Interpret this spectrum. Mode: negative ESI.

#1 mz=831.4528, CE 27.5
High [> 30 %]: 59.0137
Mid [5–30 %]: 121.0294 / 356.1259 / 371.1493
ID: By mass alone: 121.0294 C7H5O2-, 59.0137 C2H3O2-.

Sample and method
Source given for the study: Osmanthus fragrans
Instrument: Q Exactive
Dataset: Reference metabolome of Osmanthus fragrans, several tissues, redundant spectra removed
